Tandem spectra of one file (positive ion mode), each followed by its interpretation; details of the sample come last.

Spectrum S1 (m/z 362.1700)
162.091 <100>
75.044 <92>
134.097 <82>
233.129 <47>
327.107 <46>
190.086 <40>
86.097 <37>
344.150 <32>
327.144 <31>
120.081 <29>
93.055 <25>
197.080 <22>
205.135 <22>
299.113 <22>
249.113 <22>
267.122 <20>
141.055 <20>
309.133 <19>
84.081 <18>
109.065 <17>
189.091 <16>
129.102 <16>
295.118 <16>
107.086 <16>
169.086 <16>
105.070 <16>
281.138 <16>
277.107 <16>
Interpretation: Fragments with one fitting formula: 169.086 C9H13O3+, 141.055 C7H9O3+, 134.097 C9H12N+, 129.102 C6H13N2O+, 120.081 C8H10N+, 109.065 C7H9O+, 107.086 C8H11+, 105.070 C8H9+, 93.055 C3H9O3+, 86.097 C5H12N+, 84.081 C5H10N+, 75.044 C3H7O2+. Commonly read as 120.081 (phenylalanine immonium), 86.097 (leucine or isoleucine immonium), 84.081 (lysine or pipecolate immonium), though other structures fit. No formula scored well. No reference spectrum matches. tR 291 s.

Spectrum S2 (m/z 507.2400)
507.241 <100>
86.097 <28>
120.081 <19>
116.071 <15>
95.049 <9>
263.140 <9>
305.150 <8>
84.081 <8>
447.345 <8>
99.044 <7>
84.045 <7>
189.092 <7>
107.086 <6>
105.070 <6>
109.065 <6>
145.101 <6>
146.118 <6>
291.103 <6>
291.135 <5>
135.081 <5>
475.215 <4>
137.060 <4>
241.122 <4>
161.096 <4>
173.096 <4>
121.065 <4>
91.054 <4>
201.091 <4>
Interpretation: Losses from the precursor: CH4O to 475.215. Fragments with one fitting formula: 146.118 C7H16NO2+, 145.101 C11H13+, 137.060 C8H9O2+, 121.065 C8H9O+, 120.081 C8H10N+, 116.071 C5H10NO2+, 109.065 C7H9O+, 107.086 C8H11+, 105.070 C8H9+, 99.044 C5H7O2+, 95.049 C6H7O+, 91.054 C7H7+, 86.097 C5H12N+, 84.081 C5H10N+, 84.045 C4H6NO+. Commonly read as 120.081 (phenylalanine immonium), 86.097 (leucine or isoleucine immonium), 84.081 (lysine or pipecolate immonium), though other structures fit. No formula scored well. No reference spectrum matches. tR 349 s.

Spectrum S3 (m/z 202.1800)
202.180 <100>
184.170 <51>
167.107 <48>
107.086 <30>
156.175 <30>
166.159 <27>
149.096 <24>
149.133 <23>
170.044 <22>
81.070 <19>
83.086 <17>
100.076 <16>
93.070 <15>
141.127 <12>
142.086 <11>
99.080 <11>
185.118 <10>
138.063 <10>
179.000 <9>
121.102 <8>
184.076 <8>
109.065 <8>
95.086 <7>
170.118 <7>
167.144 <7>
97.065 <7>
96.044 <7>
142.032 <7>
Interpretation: Likely formula C11H23NO2 ([M+H]+, ion C11H24NO2+). Estimated probability 0.86. tR 291 s.
Fragment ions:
- m/z 202.180 precursor
- m/z 184.170 C11H22NO+ (loss of H2O)
- m/z 167.144 C11H19O+ (loss of H2O + NH3)
- m/z 166.159 C11H20N+ (loss of 2 H2O)
- m/z 156.175 C10H22N+ (loss of CH2O2)
- m/z 149.133 C11H17+ (loss of 2 H2O + NH3)
- m/z 141.127 C9H17O+ (loss of C2H7NO)
- m/z 121.102 C9H13+ (loss of C2H11NO2)
- m/z 109.065 C7H9O+ (loss of C4H15NO)
- m/z 107.086 C8H11+ (loss of C3H13NO2)
- m/z 100.076 C5H10NO+ (loss of C6H14O)
- m/z 99.080 C6H11O+ (loss of C5H13NO)
- m/z 97.065 C6H9O+ (loss of C5H15NO)
- m/z 95.086 C7H11+ (loss of C4H13NO2)
- m/z 93.070 C7H9+ (loss of C4H15NO2)
- m/z 83.086 C6H11+ (loss of C5H13NO2)
- m/z 81.070 C6H9+ (loss of C5H15NO2)

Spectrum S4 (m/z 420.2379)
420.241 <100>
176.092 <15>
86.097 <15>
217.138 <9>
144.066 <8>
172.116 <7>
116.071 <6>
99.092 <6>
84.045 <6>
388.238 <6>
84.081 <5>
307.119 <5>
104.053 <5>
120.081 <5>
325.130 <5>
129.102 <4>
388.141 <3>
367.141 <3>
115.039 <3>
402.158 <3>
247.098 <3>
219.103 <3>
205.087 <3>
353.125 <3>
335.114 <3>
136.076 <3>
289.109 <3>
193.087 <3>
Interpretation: Fragments with one fitting formula: 144.066 C6H10NO3+, 136.076 C8H10NO+, 129.102 C6H13N2O+, 120.081 C8H10N+, 116.071 C5H10NO2+, 115.039 C5H7O3+, 99.092 C5H11N2+, 86.097 C5H12N+, 84.081 C5H10N+, 84.045 C4H6NO+. Commonly read as 136.076 (tyrosine immonium), 120.081 (phenylalanine immonium), 86.097 (leucine or isoleucine immonium), though other structures fit. No formula scored well. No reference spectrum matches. tR 292 s.

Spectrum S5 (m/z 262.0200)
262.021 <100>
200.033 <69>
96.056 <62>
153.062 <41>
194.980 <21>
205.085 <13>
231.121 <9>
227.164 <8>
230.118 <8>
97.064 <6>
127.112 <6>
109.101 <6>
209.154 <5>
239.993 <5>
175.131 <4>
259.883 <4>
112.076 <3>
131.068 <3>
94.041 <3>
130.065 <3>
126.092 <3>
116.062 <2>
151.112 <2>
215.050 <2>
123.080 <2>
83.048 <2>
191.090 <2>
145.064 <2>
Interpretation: No formula scored well. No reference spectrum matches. tR 283 s.

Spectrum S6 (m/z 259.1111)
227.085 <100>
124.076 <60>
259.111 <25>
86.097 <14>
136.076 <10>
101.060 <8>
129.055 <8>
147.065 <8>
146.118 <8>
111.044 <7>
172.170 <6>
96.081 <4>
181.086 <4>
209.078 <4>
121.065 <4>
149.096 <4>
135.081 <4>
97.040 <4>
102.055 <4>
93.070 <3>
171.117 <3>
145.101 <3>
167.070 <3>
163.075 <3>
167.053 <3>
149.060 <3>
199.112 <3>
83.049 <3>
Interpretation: Likely COC(=O)CCCCC1SCC2NC(=O)NC21 or a close isomer (C11H18N2O3S, [M+H]+). Class: Biotin and derivatives. Estimated probability 0.75. tR 309 s.
Fragment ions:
- m/z 259.111 precursor
- m/z 227.085 C10H15N2O2S+ (loss of CH4O)
- m/z 181.086 C10H13O3+ (loss of CH6N2S)
- m/z 146.118 C7H16NO2+ (loss of C4H3NOS)
- m/z 136.076 C8H10NO+ (loss of C3H9NO2S)
- m/z 129.055 C6H9O3+ (loss of C5H10N2S)
- m/z 124.076 C7H10NO+ (loss of C4H9NO2S)
- m/z 121.065 C8H9O+ (loss of C3H10N2O2S)
- m/z 111.044 C6H7O2+ (loss of C5H12N2OS)
- m/z 101.060 C5H9O2+ (loss of C6H10N2OS)
- m/z 96.081 C6H10N+ (loss of C5H9NO3S)
- m/z 86.097 C5H12N+ (loss of C6H7NO3S)
Ranked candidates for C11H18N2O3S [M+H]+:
- COC(=O)CCCCC1SCC2NC(=O)NC21 0.18
- none of these 0.82

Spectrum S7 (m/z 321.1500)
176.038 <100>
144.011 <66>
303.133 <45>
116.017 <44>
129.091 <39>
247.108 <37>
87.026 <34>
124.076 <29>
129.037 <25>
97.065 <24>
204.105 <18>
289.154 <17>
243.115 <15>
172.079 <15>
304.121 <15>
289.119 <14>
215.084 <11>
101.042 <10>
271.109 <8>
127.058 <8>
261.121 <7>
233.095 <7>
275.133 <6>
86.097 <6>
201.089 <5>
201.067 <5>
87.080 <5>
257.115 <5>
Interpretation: Fragments with one fitting formula: 129.091 C7H13O2+, 97.065 C6H9O+, 86.097 C5H12N+. No formula scored well. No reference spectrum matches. tR 284 s.

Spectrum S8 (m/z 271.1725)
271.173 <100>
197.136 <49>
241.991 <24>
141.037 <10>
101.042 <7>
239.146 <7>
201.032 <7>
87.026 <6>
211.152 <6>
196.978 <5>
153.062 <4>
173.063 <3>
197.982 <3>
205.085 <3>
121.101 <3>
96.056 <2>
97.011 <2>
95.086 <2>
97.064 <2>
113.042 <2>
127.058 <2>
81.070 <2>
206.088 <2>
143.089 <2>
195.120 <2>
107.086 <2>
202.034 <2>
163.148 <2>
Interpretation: Losses from the precursor: CH4O to 239.146, C2H4O2 to 211.152. Fragments with one fitting formula: 121.101 C9H13+. No formula scored well. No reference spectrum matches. tR 269 s.

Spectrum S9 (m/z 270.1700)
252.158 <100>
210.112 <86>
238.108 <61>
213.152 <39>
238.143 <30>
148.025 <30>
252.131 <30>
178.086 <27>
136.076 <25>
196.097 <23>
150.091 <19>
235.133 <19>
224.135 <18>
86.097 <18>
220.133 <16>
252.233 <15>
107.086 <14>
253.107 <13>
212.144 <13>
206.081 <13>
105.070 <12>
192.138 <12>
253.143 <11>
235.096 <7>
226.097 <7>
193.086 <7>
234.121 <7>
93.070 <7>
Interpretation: Ion formula probably C14H24NO4+. tR 333 s.

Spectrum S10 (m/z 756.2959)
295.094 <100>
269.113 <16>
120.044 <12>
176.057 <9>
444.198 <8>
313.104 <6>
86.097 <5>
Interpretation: Fragments with one fitting formula: 86.097 C5H12N+. No formula scored well. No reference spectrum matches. tR 305 s.

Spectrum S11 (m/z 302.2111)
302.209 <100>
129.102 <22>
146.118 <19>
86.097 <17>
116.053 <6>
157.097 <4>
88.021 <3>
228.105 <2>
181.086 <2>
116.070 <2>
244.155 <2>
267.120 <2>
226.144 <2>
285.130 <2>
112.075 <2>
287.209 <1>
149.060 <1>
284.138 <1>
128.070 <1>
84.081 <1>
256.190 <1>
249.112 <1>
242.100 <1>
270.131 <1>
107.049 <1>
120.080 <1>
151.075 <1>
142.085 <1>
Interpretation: Fragments with one fitting formula: 146.118 C7H16NO2+, 128.070 C6H10NO2+, 116.070 C5H10NO2+, 86.097 C5H12N+, 84.081 C5H10N+. Commonly read as 86.097 (leucine or isoleucine immonium), though other structures fit. No formula scored well. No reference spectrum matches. tR 269 s.

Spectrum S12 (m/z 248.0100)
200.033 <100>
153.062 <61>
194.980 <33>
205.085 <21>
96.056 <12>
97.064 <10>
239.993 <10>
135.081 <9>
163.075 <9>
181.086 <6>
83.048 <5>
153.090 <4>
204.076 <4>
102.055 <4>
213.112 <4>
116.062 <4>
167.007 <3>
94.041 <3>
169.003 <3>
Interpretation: Fragments with one fitting formula: 96.056 C4H6N3+. No formula scored well. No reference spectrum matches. tR 272 s.

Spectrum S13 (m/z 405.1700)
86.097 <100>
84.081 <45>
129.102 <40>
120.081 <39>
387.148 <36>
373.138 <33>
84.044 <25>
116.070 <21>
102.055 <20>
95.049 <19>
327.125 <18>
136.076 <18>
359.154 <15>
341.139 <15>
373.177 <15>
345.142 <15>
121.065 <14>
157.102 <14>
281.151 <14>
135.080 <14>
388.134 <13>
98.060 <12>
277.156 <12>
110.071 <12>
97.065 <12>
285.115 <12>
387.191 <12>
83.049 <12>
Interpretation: Fragments with one fitting formula: 157.102 C12H13+, 136.076 C8H10NO+, 135.080 C9H11O+, 129.102 C6H13N2O+, 121.065 C8H9O+, 120.081 C8H10N+, 116.070 C5H10NO2+, 110.071 C5H8N3+, 102.055 C4H8NO2+, 98.060 C5H8NO+, 97.065 C6H9O+, 95.049 C6H7O+, 86.097 C5H12N+, 84.081 C5H10N+, 84.044 C4H6NO+, 83.049 C5H7O+. Commonly read as 136.076 (tyrosine immonium), 120.081 (phenylalanine immonium), 86.097 (leucine or isoleucine immonium), though other structures fit. No formula scored well. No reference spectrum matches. tR 271 s.

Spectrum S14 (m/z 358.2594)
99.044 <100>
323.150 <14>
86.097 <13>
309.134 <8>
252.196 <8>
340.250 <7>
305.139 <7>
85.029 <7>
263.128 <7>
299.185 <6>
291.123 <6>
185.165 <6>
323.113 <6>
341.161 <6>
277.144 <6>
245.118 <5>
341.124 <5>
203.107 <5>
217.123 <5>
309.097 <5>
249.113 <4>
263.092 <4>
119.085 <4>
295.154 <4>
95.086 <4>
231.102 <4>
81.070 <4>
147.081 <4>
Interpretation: Candidate ion formulas, none certain: C19H36NO5+ (36% of fragment height). The first would be C19H35NO5 as [M+H]+. Under C19H36NO5+: main product ions: 299.185 C16H27O5+, 252.196 C15H26NO2+, 119.085 C9H11+, 99.044 C5H7O2+, 86.097 C5H12N+, 85.029 C4H5O2+. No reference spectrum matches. tR 341 s.

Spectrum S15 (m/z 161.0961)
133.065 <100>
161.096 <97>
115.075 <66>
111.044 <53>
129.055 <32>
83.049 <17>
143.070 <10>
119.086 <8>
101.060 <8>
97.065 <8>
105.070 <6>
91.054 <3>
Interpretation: Ion formula C11H13O+; adduct and structure open. tR 337 s.

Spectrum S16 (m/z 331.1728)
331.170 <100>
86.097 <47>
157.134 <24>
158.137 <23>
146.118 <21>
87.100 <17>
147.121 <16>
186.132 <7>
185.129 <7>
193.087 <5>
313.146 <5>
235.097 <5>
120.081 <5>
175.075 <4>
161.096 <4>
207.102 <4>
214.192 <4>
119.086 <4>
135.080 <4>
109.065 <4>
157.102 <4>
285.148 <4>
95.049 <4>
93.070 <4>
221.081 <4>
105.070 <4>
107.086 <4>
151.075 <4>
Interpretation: Fragments with one fitting formula: 157.134 C8H17N2O+, 157.102 C12H13+, 151.075 C9H11O2+, 146.118 C7H16NO2+, 135.080 C9H11O+, 120.081 C8H10N+, 119.086 C9H11+, 109.065 C7H9O+, 107.086 C8H11+, 105.070 C8H9+, 95.049 C6H7O+, 93.070 C7H9+, 86.097 C5H12N+. Commonly read as 86.097 (leucine or isoleucine immonium), though other structures fit. No formula scored well. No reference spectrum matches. tR 317 s.

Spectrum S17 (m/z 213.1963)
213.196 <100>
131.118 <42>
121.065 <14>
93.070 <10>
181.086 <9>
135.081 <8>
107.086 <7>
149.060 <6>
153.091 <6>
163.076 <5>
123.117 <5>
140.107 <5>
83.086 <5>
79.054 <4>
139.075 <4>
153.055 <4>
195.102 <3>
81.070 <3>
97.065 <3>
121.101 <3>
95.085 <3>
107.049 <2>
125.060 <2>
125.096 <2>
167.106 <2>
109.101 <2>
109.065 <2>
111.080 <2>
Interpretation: Ion formula probably C12H25N2O+. Estimated probability 0.51. tR 323 s.
Fragment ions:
- m/z 213.196 precursor
- m/z 140.107 C8H14NO+ (loss of C4H11N)
- m/z 131.118 C6H15N2O+ (loss of C6H10)
- m/z 125.096 C8H13O+ (loss of C4H12N2)
- m/z 123.117 C9H15+ (loss of C3H10N2O)
- m/z 121.101 C9H13+ (loss of C3H12N2O)
- m/z 111.080 C7H11O+ (loss of C5H14N2)
- m/z 109.101 C8H13+ (loss of C4H12N2O)
- m/z 109.065 C7H9O+ (loss of C5H16N2)
- m/z 107.086 C8H11+ (loss of C4H14N2O)
- m/z 107.049 C7H7O+ (loss of C5H18N2)
- m/z 97.065 C6H9O+ (loss of C6H16N2)
- m/z 95.085 C7H11+ (loss of C5H14N2O)
- m/z 93.070 C7H9+ (loss of C5H16N2O)
- m/z 83.086 C6H11+ (loss of C6H14N2O)
- m/z 81.070 C6H9+ (loss of C6H16N2O)
- m/z 79.054 C6H7+ (loss of C6H18N2O)

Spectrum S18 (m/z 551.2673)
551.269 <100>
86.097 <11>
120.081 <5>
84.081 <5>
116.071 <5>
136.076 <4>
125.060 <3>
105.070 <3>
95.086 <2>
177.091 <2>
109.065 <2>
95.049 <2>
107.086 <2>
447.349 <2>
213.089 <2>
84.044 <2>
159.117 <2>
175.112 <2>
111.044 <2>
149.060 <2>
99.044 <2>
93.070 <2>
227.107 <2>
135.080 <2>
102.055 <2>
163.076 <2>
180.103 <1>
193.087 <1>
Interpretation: Fragments with one fitting formula: 159.117 C12H15+, 136.076 C8H10NO+, 135.080 C9H11O+, 125.060 C7H9O2+, 120.081 C8H10N+, 116.071 C5H10NO2+, 111.044 C6H7O2+, 109.065 C7H9O+, 107.086 C8H11+, 105.070 C8H9+, 102.055 C4H8NO2+, 99.044 C5H7O2+, 95.086 C7H11+, 95.049 C6H7O+, 93.070 C7H9+, 86.097 C5H12N+, 84.081 C5H10N+, 84.044 C4H6NO+. Commonly read as 136.076 (tyrosine immonium), 120.081 (phenylalanine immonium), 86.097 (leucine or isoleucine immonium), though other structures fit. No formula scored well. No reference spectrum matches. tR 358 s.

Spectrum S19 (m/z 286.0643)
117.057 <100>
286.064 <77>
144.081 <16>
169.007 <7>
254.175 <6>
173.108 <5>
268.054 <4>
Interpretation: Candidate ion formulas, none certain: C14H12N3O2S+ (67% of fragment height). The first would be C14H11N3O2S as [M+H]+. Under C14H12N3O2S+: main product ions: 169.007 C6H5N2O2S+, 144.081 C10H10N+. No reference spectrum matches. tR 299 s.

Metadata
Source given for the study: environmental samples
Acquired on: Q Exactive
Material: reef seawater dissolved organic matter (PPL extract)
Extract: solid-phase extraction (PPL)
Setting: coral reef, Moorea
Title: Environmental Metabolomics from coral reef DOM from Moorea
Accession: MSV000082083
